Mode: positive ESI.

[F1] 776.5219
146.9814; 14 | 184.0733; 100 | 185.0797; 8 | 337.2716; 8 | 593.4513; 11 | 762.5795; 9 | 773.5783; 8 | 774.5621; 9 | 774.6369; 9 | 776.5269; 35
Likely formula C44H74NO8P ([M+H]+, ion C44H75NO8P+). This scan alone may not settle the call. Confidence 0.75. Eluted at 725 s.
Fragment ions: 776.5269 C44H75NO8P+ (precursor); 337.2716 C21H37O3+

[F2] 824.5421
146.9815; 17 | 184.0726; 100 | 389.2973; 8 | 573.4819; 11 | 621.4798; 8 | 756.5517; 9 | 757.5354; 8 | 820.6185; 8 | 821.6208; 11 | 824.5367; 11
Ion formula probably C45H79NO10P+. Confidence 0.52. Eluted at 727 s.
Fragment ions: 824.5367 C45H79NO10P+ (precursor); 757.5354 C42H78O9P+ (C3HNO lost)

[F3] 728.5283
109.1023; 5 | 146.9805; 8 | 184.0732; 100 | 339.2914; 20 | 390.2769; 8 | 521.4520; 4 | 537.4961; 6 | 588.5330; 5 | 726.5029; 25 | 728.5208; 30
Likely formula C40H74NO8P ([M+H]+, ion C40H75NO8P+). Class: Glycerophospholipids. This scan alone may not settle the call. Confidence 0.77. Eluted at 732 s.
Fragment ions: 728.5208 C40H75NO8P+ (precursor); 588.5330 C38H70NO3+ (C2H5O5P lost); 521.4520 C33H61O4+; 109.1023 C8H13+

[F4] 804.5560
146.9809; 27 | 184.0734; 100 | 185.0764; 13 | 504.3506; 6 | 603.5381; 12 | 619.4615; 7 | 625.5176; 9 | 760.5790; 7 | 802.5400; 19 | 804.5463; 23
Likely formula C46H78NO8P ([M+H]+, ion C46H79NO8P+). This scan alone may not settle the call. Confidence 0.78. Eluted at 733 s.
Fragment ions: 603.5381 C39H71O4+

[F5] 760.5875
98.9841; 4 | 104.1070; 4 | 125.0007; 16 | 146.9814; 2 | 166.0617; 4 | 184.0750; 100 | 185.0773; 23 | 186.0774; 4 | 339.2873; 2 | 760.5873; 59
Likely formula C42H82NO8P ([M+H]+, ion C42H83NO8P+). This scan alone may not settle the call. Confidence 0.72. Eluted at 744 s.
Fragment ions: 760.5873 C42H83NO8P+ (precursor); 166.0617 C5H13NO3P+; 104.1070 C5H14NO+

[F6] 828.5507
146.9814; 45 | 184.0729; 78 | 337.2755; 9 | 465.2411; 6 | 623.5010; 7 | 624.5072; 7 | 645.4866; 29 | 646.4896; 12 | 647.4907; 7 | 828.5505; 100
Ion formula probably C46H80NNaO8P+. Class: Glycerophospholipids. Confidence 0.89. Eluted at 748 s.

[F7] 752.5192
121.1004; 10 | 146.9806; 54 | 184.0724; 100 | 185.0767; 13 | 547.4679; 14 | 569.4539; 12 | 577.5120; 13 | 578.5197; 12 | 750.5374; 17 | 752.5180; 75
Ion formula probably C40H76NNaO8P+. Class: Glycerophospholipids. Confidence 0.73. Eluted at 757 s.
Fragment ions: 752.5180 C40H76NNaO8P+ (precursor); 121.1004 C9H13+

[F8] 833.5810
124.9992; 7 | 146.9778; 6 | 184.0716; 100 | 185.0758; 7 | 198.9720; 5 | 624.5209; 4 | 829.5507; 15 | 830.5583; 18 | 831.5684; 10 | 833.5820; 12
Likely the lipid PC 40:7 (C48H82NO8P, [M+H]+). What was isolated is the M+1 isotope of that ion. Confidence 0.75. Eluted at 759 s.

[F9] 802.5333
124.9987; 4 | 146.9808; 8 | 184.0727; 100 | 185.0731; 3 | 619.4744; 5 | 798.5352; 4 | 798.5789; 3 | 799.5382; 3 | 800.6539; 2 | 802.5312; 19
Ion formula probably C44H78NNaO8P+. This scan alone may not settle the call. Confidence 0.81. Eluted at 768 s.
Fragment ions: 802.5312 C44H78NNaO8P+ (precursor); 619.4744 C41H63O4+ (C3H15NNaO4P lost)

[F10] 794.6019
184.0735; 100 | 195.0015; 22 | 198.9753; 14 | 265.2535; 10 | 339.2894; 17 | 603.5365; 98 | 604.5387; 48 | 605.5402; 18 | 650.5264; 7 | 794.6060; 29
Likely formula C46H84NO7P ([M+H]+, ion C46H85NO7P+). Class: Glycerophospholipids. This scan alone may not settle the call. Confidence 0.83. Eluted at 777 s.
Fragment ions: 794.6060 C46H85NO7P+ (precursor); 650.5264 C39H73NO4P+ (C7H12O3 lost); 603.5365 C39H71O4+ (C7H14NO3P lost); 339.2894 C21H39O3+; 265.2535 C18H33O+

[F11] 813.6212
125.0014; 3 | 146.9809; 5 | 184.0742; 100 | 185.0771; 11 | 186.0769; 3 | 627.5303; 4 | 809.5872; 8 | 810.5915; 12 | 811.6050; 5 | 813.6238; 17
Likely the lipid PC 38:3 (C46H86NO8P, [M+H]+). What was isolated is the M+1 isotope of that ion. Confidence 0.83. Eluted at 779 s.

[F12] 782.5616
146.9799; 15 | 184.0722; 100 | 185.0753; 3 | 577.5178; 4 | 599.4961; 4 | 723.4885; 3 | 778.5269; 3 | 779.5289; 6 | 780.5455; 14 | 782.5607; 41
Ion formula probably C44H81NO8P+. Confidence 0.70. Eluted at 791 s.
Fragment ions: 782.5607 C44H81NO8P+ (precursor); 577.5178 C37H69O4+

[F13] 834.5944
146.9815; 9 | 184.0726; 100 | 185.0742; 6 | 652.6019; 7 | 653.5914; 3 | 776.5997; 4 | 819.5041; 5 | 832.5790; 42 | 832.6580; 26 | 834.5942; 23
Ion formula probably C46H86NNaO8P+. Class: Glycerophospholipids. This ion alone may not settle the call. Confidence 0.87. Eluted at 794 s.

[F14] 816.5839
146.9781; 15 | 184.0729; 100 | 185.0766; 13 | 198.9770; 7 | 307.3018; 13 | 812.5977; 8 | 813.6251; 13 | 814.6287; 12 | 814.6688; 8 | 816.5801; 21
Ion formula probably C46H84NNaO7P+. Class: Glycerophospholipids. This ion alone may not settle the call. Confidence 0.85. Eluted at 795 s.

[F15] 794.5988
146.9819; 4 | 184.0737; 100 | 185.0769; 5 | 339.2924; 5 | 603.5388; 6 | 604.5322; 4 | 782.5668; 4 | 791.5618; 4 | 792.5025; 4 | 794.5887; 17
Likely the lipid PC O-38:5 (C46H84NO7P, [M+H]+). Confidence 0.76. Eluted at 802 s.
Fragment ions: 603.5388 C39H71O4+ (C7H14NO3P lost)

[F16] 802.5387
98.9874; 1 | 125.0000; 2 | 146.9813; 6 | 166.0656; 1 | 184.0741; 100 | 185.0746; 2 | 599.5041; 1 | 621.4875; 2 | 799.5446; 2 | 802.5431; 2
Ion formula probably C44H78NNaO8P+. Class: Glycerophospholipids. Confidence 0.87. Eluted at 802 s.

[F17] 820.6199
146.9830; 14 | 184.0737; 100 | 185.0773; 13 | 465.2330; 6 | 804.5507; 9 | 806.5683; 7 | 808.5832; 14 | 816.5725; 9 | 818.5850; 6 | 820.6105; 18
Lipid PC O-40:6 (C48H86NO7P, [M+H]+); chains and positions are not fixed. This scan alone may not settle the call. Confidence 0.92. Eluted at 802 s.

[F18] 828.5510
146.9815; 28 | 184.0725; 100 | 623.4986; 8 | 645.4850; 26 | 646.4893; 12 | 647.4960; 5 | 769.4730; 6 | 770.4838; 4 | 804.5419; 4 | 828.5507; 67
Ion formula probably C46H80NNaO8P+. Class: Glycerophospholipids. Confidence 0.89. Eluted at 807 s.
Fragment ions: 828.5507 C46H80NNaO8P+ (precursor); 769.4730 C43H71NaO8P+ (C3H9N lost)

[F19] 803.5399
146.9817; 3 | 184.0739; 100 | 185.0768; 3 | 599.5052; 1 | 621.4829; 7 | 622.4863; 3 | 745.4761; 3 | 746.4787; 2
A weak lead: PC 38:8, C46H76NO8P, [M+H]+. What was isolated is the M+1 isotope of that ion. Confidence 0.67. Eluted at 809 s.

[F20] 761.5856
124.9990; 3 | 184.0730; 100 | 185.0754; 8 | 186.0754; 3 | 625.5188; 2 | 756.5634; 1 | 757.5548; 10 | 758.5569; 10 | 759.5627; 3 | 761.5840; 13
A weak lead: PC 34:1, C42H82NO8P, [M+H]+. What was isolated is the M+1 isotope of that ion. Confidence 0.64. Eluted at 811 s.

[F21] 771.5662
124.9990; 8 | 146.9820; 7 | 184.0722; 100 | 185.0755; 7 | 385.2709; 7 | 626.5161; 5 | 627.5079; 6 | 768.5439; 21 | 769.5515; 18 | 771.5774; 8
Likely the lipid PC 34:4 (C42H76NO8P, [M+NH4]+). This scan alone may not settle the call. Confidence 0.86. Eluted at 812 s.

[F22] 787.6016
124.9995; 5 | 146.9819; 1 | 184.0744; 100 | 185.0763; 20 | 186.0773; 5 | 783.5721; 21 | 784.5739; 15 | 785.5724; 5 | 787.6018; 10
Composition C44H85NO8P+; not identified further. Class: Glycerophospholipids. What was isolated is the M+1 isotope of that ion. Confidence 0.90. Eluted at 818 s.

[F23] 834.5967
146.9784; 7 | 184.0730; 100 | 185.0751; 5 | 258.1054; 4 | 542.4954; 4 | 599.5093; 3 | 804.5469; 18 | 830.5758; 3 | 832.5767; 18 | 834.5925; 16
Likely formula C48H84NO8P ([M+H]+, ion C48H85NO8P+). Class: Glycerophospholipids. Confidence 0.90. Eluted at 824 s.
Fragment ions: 834.5925 C48H85NO8P+ (precursor); 804.5469 C46H79NO8P+ (C2H6 lost)

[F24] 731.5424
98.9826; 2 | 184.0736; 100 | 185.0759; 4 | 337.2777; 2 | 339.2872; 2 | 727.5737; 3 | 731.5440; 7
Likely the lipid PC 32:2 (C40H76NO8P, [M+H]+). What was isolated is the M+1 isotope of that ion. Confidence 0.81. Eluted at 827 s.

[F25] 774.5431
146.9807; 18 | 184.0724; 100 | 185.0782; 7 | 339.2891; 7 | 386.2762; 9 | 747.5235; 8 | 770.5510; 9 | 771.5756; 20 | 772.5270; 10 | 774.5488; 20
Ion formula probably C45H77NO7P+. This scan alone may not settle the call. Confidence 0.59. Eluted at 836 s.
Fragment ions: 774.5488 C45H77NO7P+ (precursor); 339.2891 C21H39O3+

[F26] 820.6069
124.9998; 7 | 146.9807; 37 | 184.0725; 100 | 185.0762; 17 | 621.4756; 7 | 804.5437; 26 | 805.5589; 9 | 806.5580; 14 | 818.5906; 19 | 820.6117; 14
Ion formula probably C44H87NO10P+. Class: Glycerophospholipids. Confidence 0.75. Eluted at 836 s.

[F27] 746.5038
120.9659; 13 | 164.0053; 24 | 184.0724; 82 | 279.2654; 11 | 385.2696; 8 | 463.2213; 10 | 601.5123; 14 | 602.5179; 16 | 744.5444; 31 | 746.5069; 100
Ion formula probably C41H74NNaO7P+. Class: Glycerophospholipids. This scan alone may not settle the call. Confidence 0.70. Eluted at 839 s.
Fragment ions: 746.5069 C41H74NNaO7P+ (precursor); 463.2213 C23H37NaO6P+

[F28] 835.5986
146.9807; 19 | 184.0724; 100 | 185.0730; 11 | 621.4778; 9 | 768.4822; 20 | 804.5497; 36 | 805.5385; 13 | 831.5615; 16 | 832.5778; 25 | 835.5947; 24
Ion formula probably C47H84N2O8P+. Eluted at 839 s.
Fragment ions: 835.5947 C47H84N2O8P+ (precursor); 804.5497 C46H79NO8P+ (CH5N lost)

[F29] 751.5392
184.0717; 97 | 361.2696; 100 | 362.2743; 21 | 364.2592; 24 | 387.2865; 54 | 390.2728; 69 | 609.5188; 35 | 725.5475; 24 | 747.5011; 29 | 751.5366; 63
Ion formula probably C43H77NO7P+. What was isolated is the M+1 isotope of that ion. Eluted at 843 s.

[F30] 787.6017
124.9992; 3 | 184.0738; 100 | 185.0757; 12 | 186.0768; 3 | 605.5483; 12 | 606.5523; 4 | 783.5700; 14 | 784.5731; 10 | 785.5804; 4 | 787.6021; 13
Composition C44H85NO8P+; not identified further. Class: Glycerophospholipids. What was isolated is the M+1 isotope of that ion. Confidence 0.91. Eluted at 847 s.

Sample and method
Organism: Homo sapiens
Mass spectrometer: maXis
Preparation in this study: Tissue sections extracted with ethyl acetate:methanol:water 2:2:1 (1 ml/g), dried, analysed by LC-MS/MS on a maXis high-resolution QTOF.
Sample: extract: ethyl acetate:methanol:water 2:2:1; clinical group: cystic fibrosis; material: lung tissue
Dataset: Cystic Fibrosis Human lung tissue
MassIVE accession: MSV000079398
